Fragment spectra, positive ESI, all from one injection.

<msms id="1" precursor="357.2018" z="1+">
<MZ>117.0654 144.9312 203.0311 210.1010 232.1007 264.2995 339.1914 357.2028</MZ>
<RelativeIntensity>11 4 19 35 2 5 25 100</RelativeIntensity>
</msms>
Ion formula probably C20H30NaO4+. This scan alone may not settle the call. Retention time: 8.1 min.
Assigned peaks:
  203.0311 = C9H8NaO4+
  210.1010 = C13H15NaO+•
  357.2028 = C20H30NaO4+ precursor

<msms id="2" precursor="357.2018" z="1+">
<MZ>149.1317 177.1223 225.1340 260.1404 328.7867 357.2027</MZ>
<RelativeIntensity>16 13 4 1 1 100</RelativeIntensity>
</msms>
Ion formula probably C20H30NaO4+. This scan alone may not settle the call. Retention time: 8.0 min.
Assigned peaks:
  149.1317 = C11H17+
  357.2027 = C20H30NaO4+ precursor

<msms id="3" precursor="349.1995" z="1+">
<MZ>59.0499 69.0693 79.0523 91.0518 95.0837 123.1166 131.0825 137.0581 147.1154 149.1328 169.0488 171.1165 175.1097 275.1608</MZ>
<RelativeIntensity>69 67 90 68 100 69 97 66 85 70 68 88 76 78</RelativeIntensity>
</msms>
The ion is C20H29O5+. Some main peaks are unassigned, so the spectrum may be mixed. Retention time: 8.0 min.

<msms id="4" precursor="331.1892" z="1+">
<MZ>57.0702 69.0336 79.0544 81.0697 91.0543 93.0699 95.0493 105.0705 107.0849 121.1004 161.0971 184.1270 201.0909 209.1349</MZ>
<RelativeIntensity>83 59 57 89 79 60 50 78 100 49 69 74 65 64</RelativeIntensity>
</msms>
Ion C20H27O4+, likely [M+H]+ of C20H26O4; structure open. Retention time: 7.9 min.
Assigned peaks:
  57.0702 = C4H9+
  69.0336 = C4H5O+
  79.0544 = C6H7+
  81.0697 = C6H9+
  91.0543 = C7H7+
  93.0699 = C7H9+
  95.0493 = C6H7O+
  105.0705 = C8H9+
  107.0849 = C8H11+
  121.1004 = C9H13+
  161.0971 = C11H13O+
  201.0909 = C13H13O2+

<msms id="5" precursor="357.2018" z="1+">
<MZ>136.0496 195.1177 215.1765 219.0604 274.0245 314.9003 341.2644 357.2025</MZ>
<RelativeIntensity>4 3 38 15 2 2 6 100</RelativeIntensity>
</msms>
Ion formula probably C20H30NaO4+. Retention time: 8.0 min.
Assigned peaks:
  195.1177 = C15H15+
  357.2025 = C20H30NaO4+ precursor

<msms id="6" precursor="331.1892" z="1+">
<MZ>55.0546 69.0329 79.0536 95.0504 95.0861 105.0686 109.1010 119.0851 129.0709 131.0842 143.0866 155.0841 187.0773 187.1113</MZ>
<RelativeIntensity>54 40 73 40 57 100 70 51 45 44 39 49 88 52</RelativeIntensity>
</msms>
The ion is C20H27O4+. Retention time: 8.1 min.
Assigned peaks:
  55.0546 = C4H7+
  69.0329 = C4H5O+
  79.0536 = C6H7+
  95.0861 = C7H11+
  109.1010 = C8H13+
  119.0851 = C9H11+
  129.0709 = C10H9+
  143.0866 = C11H11+
  187.1113 = C13H15O+

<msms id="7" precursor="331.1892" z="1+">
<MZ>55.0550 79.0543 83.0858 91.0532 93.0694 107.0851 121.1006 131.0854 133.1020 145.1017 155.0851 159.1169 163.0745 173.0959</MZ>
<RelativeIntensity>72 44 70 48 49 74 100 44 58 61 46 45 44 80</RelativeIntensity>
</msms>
Ion C20H27O4+, likely [M+H]+ of C20H26O4; structure open. Retention time: 7.8 min.
Assigned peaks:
  55.0550 = C4H7+
  79.0543 = C6H7+
  83.0858 = C6H11+
  93.0694 = C7H9+
  107.0851 = C8H11+
  121.1006 = C9H13+
  131.0854 = C10H11+
  133.1020 = C10H13+
  145.1017 = C11H13+
  155.0851 = C12H11+
  159.1169 = C12H15+
  163.0745 = C10H11O2+
  173.0959 = C12H13O+

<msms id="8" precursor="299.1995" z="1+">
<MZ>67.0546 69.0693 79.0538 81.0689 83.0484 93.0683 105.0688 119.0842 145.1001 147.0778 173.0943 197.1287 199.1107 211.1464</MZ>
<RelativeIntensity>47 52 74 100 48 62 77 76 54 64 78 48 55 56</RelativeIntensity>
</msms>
The ion is C20H27O2+. Retention time: 7.9 min.

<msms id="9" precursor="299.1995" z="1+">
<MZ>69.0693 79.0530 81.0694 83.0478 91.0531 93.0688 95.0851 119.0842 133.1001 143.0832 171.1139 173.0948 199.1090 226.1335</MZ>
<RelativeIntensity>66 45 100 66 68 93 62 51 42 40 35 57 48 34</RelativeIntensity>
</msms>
The ion is C20H27O2+. Retention time: 8.0 min.

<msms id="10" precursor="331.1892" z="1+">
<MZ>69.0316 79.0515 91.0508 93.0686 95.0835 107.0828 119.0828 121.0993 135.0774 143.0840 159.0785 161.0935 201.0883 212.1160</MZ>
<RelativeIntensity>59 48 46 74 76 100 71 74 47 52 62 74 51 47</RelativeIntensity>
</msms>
Ion formula probably C20H27O4+. Some main peaks are unassigned, so the spectrum may be mixed. Retention time: 7.8 min.

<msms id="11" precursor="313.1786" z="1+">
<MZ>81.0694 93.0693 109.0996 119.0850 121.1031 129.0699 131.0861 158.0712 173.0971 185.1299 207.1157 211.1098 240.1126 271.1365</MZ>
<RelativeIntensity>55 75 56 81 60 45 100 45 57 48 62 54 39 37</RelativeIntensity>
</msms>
The ion is C20H25O3+. Retention time: 7.9 min.

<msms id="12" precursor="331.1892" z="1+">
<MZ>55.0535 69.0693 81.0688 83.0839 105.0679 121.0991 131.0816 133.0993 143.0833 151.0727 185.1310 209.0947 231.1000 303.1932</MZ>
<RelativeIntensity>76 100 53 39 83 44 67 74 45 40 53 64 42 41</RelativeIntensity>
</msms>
The ion is C20H27O4+. Some main peaks are unassigned, so the spectrum may be mixed. Retention time: 7.9 min.

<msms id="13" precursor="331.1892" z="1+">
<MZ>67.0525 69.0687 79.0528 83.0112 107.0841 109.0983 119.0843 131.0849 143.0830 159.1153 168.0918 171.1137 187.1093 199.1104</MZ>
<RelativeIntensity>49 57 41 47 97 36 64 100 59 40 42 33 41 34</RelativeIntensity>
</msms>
The ion is C20H27O4+. Retention time: 8.2 min.

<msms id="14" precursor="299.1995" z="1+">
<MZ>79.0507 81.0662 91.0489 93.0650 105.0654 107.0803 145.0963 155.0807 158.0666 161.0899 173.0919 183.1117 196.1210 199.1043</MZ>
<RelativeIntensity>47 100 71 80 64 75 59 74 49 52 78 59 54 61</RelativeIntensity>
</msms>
Ion formula probably C20H27O2+. Some main peaks are unassigned, so the spectrum may be mixed. Retention time: 7.9 min.

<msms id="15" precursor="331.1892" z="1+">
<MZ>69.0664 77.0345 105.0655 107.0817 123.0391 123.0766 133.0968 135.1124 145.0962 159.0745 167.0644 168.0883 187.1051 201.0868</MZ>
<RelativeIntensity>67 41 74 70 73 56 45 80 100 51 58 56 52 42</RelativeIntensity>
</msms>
Ion formula probably C20H27O4+. Some main peaks are unassigned, so the spectrum may be mixed. Retention time: 7.9 min.

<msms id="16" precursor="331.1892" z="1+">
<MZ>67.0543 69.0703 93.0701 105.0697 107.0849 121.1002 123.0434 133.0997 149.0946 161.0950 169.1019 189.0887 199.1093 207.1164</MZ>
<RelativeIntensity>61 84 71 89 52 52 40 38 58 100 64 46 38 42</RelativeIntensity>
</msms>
Ion C20H27O4+, likely [M+H]+ of C20H26O4; structure open. Retention time: 7.8 min.
Assigned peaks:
  67.0543 = C5H7+
  69.0703 = C5H9+
  93.0701 = C7H9+
  105.0697 = C8H9+
  107.0849 = C8H11+
  123.0434 = C7H7O2+
  169.1019 = C13H13+

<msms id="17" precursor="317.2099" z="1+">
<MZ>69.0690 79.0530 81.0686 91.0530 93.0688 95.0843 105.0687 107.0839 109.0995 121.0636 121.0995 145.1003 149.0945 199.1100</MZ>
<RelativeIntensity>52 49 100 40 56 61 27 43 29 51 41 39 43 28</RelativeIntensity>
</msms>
The ion is C20H29O3+. This scan alone may not settle the call. Retention time: 7.9 min.

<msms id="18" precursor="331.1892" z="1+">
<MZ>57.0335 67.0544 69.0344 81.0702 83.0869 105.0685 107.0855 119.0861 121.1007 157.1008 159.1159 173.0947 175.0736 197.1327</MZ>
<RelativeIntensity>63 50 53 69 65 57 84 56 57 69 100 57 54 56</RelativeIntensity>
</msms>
Ion C20H27O4+, likely [M+H]+ of C20H26O4; structure open. Retention time: 7.9 min.
Assigned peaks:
  57.0335 = C3H5O+
  67.0544 = C5H7+
  69.0344 = C4H5O+
  81.0702 = C6H9+
  107.0855 = C8H11+
  119.0861 = C9H11+
  121.1007 = C9H13+
  157.1008 = C12H13+
  197.1327 = C15H17+

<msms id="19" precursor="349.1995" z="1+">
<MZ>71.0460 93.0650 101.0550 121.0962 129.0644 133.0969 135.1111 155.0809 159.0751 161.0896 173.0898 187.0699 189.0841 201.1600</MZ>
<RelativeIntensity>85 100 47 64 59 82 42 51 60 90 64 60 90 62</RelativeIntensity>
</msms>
Ion formula probably C20H29O5+. Some main peaks are unassigned, so the spectrum may be mixed. Retention time: 7.9 min.

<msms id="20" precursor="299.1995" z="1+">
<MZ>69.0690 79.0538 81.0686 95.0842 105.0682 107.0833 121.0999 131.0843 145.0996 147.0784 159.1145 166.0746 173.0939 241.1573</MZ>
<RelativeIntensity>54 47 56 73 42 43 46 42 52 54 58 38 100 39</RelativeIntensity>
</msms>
The ion is C20H27O2+. Some main peaks are unassigned, so the spectrum may be mixed. Retention time: 8.0 min.

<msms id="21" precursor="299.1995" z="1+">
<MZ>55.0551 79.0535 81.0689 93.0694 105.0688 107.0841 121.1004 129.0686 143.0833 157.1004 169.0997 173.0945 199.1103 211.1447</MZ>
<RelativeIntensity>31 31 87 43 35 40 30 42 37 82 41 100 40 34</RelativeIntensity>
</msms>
Ion formula probably C20H27O2+. Retention time: 8.1 min.

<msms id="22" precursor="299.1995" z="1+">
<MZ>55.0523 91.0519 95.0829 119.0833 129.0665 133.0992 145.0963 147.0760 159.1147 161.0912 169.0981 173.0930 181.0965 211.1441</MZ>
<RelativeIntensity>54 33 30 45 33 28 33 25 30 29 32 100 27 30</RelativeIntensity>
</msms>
The ion is C20H27O2+. Some main peaks are unassigned, so the spectrum may be mixed. Retention time: 8.1 min.

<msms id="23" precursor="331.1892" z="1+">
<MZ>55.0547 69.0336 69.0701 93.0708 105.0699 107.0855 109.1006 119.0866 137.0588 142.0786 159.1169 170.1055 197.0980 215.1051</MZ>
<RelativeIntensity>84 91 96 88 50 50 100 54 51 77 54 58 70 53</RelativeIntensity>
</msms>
Ion C20H27O4+, likely [M+H]+ of C20H26O4; structure open. Retention time: 7.9 min.
Assigned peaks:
  55.0547 = C4H7+
  69.0336 = C4H5O+
  69.0701 = C5H9+
  93.0708 = C7H9+
  105.0699 = C8H9+
  107.0855 = C8H11+
  109.1006 = C8H13+
  119.0866 = C9H11+
  142.0786 = C11H10+•
  159.1169 = C12H15+

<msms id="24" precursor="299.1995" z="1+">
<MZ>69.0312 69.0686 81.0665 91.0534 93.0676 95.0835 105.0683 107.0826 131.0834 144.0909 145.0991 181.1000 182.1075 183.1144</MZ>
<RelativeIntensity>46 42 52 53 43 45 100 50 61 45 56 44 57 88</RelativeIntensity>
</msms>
The ion is C20H27O2+. Some main peaks are unassigned, so the spectrum may be mixed. Retention time: 7.8 min.

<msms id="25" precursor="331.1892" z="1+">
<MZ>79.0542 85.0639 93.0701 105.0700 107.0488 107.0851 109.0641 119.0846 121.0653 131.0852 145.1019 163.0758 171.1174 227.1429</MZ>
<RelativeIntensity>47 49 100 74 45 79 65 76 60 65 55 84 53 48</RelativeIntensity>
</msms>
Ion C20H27O4+, likely [M+H]+ of C20H26O4; structure open. Retention time: 7.9 min.
Assigned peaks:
  79.0542 = C6H7+
  85.0639 = C5H9O+
  93.0701 = C7H9+
  105.0700 = C8H9+
  107.0488 = C7H7O+
  107.0851 = C8H11+
  109.0641 = C7H9O+
  121.0653 = C8H9O+
  131.0852 = C10H11+
  145.1019 = C11H13+
  163.0758 = C10H11O2+
  171.1174 = C13H15+
  227.1429 = C16H19O+

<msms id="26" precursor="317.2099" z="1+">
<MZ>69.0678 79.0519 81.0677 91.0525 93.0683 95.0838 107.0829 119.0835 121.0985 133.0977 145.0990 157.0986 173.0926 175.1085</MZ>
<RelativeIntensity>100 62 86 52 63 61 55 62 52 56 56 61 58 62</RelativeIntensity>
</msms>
The ion is C20H29O3+. Some main peaks are unassigned, so the spectrum may be mixed. Retention time: 7.8 min.

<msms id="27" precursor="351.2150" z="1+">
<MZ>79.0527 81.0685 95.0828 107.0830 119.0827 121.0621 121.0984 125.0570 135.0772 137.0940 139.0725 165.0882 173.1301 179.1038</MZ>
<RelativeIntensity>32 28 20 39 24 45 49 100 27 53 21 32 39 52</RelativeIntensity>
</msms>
The ion is C20H31O5+. Some main peaks are unassigned, so the spectrum may be mixed. Retention time: 7.8 min.

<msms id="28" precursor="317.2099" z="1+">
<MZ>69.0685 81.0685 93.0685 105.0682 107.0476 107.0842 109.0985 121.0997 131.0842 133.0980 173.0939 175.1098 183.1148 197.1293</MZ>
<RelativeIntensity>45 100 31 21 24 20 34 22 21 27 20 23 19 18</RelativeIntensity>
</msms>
The ion is C20H29O3+. Some main peaks are unassigned, so the spectrum may be mixed. Retention time: 8.2 min.

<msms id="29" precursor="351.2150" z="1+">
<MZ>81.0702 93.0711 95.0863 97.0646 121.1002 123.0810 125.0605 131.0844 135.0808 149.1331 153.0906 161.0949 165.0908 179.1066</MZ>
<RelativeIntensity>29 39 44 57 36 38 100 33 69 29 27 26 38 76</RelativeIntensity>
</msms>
Ion C20H31O5+, likely [M+H]+ of C20H30O5; structure open. Retention time: 7.8 min.
Assigned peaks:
  81.0702 = C6H9+
  95.0863 = C7H11+
  97.0646 = C6H9O+
  123.0810 = C8H11O+
  125.0605 = C7H9O2+
  135.0808 = C9H11O+
  149.1331 = C11H17+
  153.0906 = C9H13O2+
  165.0908 = C10H13O2+
  179.1066 = C11H15O2+

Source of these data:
Organism or sample type: Sandwithia guyanensis
Mass spectrometer: 6520 Quadrupole Time-of-Flight LC/MS
Study design: Untargeted LC-MS/MS profiling of a Sandwithia guyanensis bark extract and its chromatographic fractions. The runs are fractions of one extract, so no group comparison is designed.
Preparation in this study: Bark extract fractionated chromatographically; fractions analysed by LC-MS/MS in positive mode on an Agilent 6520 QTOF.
Material: bark
Fraction: F13
Dataset: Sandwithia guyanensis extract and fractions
Keywords: Sandwithia, Euphorbiaceae
Repository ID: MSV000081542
